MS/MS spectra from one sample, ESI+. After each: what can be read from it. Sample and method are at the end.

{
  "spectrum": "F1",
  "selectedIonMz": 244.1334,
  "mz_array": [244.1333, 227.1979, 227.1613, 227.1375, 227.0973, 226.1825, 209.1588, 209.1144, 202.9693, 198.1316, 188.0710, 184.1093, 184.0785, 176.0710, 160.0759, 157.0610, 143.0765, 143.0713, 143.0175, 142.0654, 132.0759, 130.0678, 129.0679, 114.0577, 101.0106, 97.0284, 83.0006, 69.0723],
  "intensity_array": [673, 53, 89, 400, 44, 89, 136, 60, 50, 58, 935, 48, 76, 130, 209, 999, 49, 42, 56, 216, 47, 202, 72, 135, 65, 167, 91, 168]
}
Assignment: The ion is C15H18NO2+. This scan alone may not settle the call. Retention 31 s.

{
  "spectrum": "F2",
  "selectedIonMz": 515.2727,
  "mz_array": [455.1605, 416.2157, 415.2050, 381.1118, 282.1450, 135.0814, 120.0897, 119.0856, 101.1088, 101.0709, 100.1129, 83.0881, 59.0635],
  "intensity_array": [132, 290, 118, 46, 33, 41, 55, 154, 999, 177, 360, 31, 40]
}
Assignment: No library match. No formula scored well. By mass alone: 119.0856 C9H11+, 101.0709 C4H9N2O+, 100.1129 C6H14N+. Retention 40 s.

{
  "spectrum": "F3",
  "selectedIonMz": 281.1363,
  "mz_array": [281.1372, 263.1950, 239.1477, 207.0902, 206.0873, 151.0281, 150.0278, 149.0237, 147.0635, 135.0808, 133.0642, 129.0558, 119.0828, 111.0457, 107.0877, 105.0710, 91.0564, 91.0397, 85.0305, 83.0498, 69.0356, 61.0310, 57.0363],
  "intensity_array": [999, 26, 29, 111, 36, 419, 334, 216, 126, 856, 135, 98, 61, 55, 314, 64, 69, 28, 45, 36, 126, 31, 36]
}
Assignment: The ion is C15H21O5+. This scan alone may not settle the call. Retention 38 s.

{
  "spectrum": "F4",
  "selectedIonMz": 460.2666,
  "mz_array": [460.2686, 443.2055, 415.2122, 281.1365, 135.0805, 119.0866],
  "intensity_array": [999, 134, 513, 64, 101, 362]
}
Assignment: Tentative composition C26H38NO6+. (p = 0.59). Retention 39 s.

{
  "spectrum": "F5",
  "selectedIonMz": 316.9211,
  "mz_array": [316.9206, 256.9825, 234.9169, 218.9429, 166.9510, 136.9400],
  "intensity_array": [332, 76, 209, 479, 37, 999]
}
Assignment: Likely salt cluster ion: C4H9O8PNaK2+. (p = 0.97). Retention 26 s.

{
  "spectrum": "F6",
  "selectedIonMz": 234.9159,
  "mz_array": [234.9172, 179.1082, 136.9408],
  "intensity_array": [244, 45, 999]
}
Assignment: Likely salt cluster ion: C2H6O6PK2+. This scan alone may not settle the call. (p = 0.94). Retention 28 s.

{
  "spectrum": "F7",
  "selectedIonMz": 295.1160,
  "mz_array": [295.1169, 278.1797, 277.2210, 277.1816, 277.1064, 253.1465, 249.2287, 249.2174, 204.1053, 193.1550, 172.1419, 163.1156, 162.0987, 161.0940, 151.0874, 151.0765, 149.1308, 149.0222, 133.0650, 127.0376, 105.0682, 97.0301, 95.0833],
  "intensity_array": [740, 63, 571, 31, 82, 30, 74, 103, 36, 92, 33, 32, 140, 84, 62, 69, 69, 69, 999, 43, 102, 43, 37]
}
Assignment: Tentative composition C15H19O6+. This scan alone may not settle the call. (p = 0.84). Retention 38 s.

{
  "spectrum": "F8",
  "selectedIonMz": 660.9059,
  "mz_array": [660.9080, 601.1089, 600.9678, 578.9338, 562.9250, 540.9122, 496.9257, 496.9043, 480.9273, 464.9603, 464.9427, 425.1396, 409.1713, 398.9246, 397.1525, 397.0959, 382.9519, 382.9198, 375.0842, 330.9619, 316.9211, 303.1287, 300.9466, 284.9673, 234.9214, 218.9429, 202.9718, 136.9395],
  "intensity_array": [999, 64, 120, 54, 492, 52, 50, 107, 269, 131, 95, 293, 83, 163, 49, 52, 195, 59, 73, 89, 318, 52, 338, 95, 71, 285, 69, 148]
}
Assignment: Likely inorganic or metal-containing ion. (p = 0.80). Retention 28 s.

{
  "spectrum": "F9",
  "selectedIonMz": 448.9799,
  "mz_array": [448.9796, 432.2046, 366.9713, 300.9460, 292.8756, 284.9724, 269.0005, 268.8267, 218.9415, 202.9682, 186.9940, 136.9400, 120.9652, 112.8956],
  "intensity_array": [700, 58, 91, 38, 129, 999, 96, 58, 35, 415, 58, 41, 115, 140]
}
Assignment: Likely inorganic or metal-containing ion. (p = 0.80). Retention 27 s.

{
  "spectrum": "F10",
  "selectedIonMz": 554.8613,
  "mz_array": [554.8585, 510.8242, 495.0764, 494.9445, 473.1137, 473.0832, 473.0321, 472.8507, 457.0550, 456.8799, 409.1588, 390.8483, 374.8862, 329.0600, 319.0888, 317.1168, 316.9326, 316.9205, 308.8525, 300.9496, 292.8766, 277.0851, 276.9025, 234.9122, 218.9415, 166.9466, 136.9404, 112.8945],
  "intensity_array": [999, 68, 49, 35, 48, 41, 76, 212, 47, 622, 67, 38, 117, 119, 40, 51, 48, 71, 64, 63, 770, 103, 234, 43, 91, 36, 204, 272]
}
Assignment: Likely inorganic or metal-containing ion. (p = 0.80). Retention 28 s.

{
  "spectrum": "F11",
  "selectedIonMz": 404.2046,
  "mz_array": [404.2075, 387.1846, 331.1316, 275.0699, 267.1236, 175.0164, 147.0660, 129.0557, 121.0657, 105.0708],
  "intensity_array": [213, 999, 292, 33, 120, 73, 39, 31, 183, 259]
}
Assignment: Tentative composition C22H30NO6+. Much of the strong signal is not assigned to this ion. Retention 39 s.

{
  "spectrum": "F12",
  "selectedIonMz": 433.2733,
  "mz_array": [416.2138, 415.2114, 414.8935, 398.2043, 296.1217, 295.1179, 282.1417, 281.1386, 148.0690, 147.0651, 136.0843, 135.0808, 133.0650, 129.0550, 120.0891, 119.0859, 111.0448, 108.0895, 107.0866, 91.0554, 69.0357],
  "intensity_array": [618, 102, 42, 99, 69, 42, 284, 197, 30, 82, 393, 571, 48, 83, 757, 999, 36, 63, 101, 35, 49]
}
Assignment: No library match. No formula scored well. By mass alone: 135.0808 C9H11O+, 119.0859 C9H11+, 107.0866 C8H11+. Retention 39 s.

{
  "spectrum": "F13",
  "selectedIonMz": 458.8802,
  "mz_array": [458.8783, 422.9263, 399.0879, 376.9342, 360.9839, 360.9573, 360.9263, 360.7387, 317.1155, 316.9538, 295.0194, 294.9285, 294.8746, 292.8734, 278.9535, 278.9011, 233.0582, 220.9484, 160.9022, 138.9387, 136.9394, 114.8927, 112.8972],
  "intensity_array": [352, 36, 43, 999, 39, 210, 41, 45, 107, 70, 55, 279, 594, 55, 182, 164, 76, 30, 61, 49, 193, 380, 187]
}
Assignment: Likely inorganic or metal-containing ion. (p = 0.80). Retention 27 s.

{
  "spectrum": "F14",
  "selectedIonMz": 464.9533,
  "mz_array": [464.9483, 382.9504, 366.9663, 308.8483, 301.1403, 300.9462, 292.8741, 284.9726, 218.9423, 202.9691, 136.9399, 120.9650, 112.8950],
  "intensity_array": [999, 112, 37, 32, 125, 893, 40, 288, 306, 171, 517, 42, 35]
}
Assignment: Likely inorganic or metal-containing ion. (p = 0.80). Retention 27 s.

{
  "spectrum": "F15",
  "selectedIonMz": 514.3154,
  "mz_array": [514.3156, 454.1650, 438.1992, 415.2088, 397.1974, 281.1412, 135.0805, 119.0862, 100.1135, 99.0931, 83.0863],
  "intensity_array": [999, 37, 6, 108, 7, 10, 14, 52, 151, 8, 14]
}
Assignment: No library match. No formula scored well. By mass alone: 119.0862 C9H11+, 83.0863 C6H11+. Retention 37 s.

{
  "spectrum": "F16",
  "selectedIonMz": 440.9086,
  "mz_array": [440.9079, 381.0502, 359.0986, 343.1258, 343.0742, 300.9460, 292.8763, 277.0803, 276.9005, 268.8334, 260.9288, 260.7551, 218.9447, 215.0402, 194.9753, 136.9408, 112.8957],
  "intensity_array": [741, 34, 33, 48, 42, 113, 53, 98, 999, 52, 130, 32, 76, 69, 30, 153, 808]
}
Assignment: Likely inorganic or metal-containing ion. (p = 0.80). Retention 27 s.

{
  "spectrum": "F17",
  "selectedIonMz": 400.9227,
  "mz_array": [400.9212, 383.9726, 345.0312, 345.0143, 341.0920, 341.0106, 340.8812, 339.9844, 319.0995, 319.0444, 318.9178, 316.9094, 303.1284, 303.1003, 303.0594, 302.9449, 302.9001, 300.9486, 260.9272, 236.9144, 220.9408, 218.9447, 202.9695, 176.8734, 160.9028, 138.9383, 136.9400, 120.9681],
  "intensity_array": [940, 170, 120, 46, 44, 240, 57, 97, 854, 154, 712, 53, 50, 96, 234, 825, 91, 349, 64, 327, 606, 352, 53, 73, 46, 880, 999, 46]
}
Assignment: Likely inorganic or metal-containing ion. (p = 0.80). Retention 27 s.

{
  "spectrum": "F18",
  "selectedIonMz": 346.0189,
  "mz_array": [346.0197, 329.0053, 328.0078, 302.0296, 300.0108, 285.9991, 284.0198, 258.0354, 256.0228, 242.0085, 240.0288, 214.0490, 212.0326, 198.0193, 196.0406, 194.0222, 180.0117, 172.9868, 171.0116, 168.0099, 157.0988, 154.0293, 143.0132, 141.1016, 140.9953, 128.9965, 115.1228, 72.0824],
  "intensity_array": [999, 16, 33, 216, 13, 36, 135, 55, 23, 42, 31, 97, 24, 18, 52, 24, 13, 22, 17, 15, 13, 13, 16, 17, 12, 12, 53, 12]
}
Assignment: Likely metal adduct ion. (p = 0.65). Retention 31 s.

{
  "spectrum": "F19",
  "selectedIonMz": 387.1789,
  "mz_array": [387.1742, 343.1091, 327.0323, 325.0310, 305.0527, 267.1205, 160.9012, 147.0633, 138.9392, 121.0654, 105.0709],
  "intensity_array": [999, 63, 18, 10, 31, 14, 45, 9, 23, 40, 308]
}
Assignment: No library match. No formula scored well. By mass alone: 121.0654 C8H9O+, 105.0709 C8H9+. Retention 29 s.

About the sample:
Source: Mus musculus
Time: 16 weeks of age
Material: plasma
Treatment: high-fat diet
Strain: C57BL/6
Project: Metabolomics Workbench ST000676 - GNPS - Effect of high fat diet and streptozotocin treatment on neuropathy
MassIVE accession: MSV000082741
